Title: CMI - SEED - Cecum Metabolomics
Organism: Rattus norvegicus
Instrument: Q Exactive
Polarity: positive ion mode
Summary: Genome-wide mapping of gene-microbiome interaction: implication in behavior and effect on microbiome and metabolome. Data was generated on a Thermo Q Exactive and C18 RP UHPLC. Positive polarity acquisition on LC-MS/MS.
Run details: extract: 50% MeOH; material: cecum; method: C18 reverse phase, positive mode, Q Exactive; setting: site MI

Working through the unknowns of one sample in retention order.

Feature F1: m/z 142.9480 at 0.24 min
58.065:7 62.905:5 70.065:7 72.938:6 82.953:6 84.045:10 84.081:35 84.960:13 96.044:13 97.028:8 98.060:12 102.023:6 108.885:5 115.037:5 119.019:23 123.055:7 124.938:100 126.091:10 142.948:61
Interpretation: Mass differences fit H2O to 124.938. No formula scored well. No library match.

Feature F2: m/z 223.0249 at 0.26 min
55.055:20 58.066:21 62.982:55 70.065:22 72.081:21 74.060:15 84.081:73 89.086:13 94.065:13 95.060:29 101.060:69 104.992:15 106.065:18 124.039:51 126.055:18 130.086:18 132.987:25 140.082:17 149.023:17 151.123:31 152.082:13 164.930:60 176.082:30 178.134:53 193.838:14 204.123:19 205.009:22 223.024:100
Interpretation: By mass alone: 106.065 C7H8N+, 95.060 C5H7N2+, 74.060 C3H8NO+. No formula scored well. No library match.

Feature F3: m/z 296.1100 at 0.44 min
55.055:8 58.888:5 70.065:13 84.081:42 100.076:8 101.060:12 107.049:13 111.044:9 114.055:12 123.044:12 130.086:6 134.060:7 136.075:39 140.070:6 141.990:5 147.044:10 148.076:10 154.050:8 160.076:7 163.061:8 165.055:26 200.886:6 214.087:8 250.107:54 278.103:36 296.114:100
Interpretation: Likely formula C14H17NO6 ([M+H]+, ion C14H18NO6+). Confidence 0.71.
Peak formulas, by exact mass: 296.114: C14H18NO6+ precursor | 278.103: C14H16NO5+ loss of H2O | 250.107: C13H16NO4+ loss of CH2O2 | 214.087: C13H12NO2+ loss of CH6O4 | 165.055: C9H9O3+ | 160.076: C10H10NO+ | 154.050: C7H8NO3+ | 148.076: C9H10NO+ | 147.044: C9H7O2+ | 140.070: C7H10NO2+ | 136.075: C8H10NO+ | 134.060: C8H8NO+ | 130.086: C6H12NO2+ | 123.044: C7H7O2+ | 114.055: C5H8NO2+ | 111.044: C6H7O2+ | 107.049: C7H7O+ | 101.060: C5H9O2+ | 100.076: C5H10NO+ | 84.081: C5H10N+ | 70.065: C4H8N+ | 55.055: C4H7+

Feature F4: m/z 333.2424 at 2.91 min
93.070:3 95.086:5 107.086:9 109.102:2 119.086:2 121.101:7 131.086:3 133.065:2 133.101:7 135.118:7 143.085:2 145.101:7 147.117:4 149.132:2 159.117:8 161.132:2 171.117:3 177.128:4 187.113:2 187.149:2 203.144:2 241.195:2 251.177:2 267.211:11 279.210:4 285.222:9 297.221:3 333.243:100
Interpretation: Mass differences fit 2 H2O to 297.221, 3 H2O to 279.210. By mass alone: 171.117 C13H15+, 161.132 C12H17+, 159.117 C12H15+, 149.132 C11H17+, 147.117 C11H15+, 145.101 C11H13+, 143.085 C11H11+, 133.101 C10H13+, 131.086 C10H11+, 121.101 C9H13+, 119.086 C9H11+, 109.102 C8H13+, 107.086 C8H11+, 95.086 C7H11+, 93.070 C7H9+. No formula scored well. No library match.

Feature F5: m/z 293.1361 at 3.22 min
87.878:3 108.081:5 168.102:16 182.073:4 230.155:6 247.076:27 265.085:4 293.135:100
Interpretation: By mass alone: 168.102 C9H14NO2+, 108.081 C7H10N+. No formula scored well. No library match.

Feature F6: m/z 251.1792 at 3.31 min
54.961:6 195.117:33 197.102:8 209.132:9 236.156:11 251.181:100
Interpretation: Best ion formula, uncertain: C19H23+. Confidence 0.78.
Peak formulas, by exact mass: 251.181: C19H23+ precursor | 236.156: C18H20+• | 209.132: C16H17+ loss of C3H6 | 195.117: C15H15+ loss of C4H8

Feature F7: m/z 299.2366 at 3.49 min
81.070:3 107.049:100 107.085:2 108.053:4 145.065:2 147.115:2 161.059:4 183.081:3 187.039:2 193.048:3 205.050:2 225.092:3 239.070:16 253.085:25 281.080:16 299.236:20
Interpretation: Composition C21H31O+; not identified further. A better scan would help confirm this. Confidence 0.93.
Ranked candidates for C21H30O [M+H]+: 14% CC(=O)C1CCC2C3CC=C4C=CCCC4(C)C3CCC12C | 5% CC(=O)C1CCC2C3C=CC4=CCCCC4(C)C3CCC12C | 81% none of these
Peak formulas, by exact mass: 299.236: C21H31O+ precursor | 107.049: C7H7O+

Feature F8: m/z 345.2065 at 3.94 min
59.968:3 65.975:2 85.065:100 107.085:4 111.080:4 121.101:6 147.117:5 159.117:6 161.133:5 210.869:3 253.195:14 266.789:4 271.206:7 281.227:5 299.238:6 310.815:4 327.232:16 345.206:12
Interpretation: Best ion formula, uncertain: C21H29O4+. Confidence 0.64.
Ranked candidates for C21H28O4 [M+H]+: 11% CC(=O)C1CCC2C3C(O)CC4=CC(=O)CCC4(C)C3C(=O)CC12C | 7% CC(=O)C1CCC2C3CCC45OC4C(=O)CCC5(C)C3C(=O)CC12C | 6% CC(=O)C1CCC2C3CCC4=CC(=O)CC(O)C4(C)C3C(=O)CC12C | 76% none of these
Peak formulas, by exact mass: 345.206: C21H29O4+ precursor | 271.206: C19H27O+ loss of C2H2O3 | 253.195: C19H25+ loss of C2H4O4 | 161.133: C12H17+ | 159.117: C12H15+ | 147.117: C11H15+ | 121.101: C9H13+ | 85.065: C5H9O+

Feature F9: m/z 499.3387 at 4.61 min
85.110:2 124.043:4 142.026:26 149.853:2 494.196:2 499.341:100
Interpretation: Formula candidates: C24H52O8P+ (score 0.08, explains 64%). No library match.

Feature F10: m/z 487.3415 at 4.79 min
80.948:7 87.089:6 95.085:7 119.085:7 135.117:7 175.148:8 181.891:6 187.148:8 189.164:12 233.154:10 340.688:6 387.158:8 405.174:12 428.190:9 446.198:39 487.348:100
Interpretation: By mass alone: 135.117 C10H15+, 119.085 C9H11+, 95.085 C7H11+. No formula scored well. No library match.

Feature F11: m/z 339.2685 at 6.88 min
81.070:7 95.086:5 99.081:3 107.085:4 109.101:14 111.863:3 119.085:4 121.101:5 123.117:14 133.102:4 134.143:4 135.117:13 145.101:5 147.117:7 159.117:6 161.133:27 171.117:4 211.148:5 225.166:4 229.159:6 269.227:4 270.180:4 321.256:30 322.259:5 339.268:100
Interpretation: Composition C24H35O+; not identified further. Confidence 0.94.
Peak formulas, by exact mass: 339.268: C24H35O+ precursor | 269.227: C20H29+ loss of C4H6O | 229.159: C16H21O+ | 211.148: C16H19+ | 171.117: C13H15+ | 161.133: C12H17+ | 159.117: C12H15+ | 147.117: C11H15+ | 145.101: C11H13+ | 135.117: C10H15+ | 133.102: C10H13+ | 123.117: C9H15+ | 121.101: C9H13+ | 119.085: C9H11+ | 109.101: C8H13+ | 107.085: C8H11+ | 99.081: C6H11O+ | 95.086: C7H11+ | 81.070: C6H9+

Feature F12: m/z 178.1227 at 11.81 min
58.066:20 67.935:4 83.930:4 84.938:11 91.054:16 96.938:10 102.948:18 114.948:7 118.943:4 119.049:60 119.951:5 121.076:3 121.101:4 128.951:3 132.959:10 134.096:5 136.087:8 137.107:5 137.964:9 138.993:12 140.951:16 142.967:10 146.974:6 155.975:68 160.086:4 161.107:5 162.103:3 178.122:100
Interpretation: Composition C11H16NO+; not identified further. A better scan would help confirm this.

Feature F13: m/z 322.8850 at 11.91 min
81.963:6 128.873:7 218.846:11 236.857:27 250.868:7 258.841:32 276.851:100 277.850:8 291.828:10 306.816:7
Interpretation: Likely inorganic or metal-containing ion. Confidence 0.80.
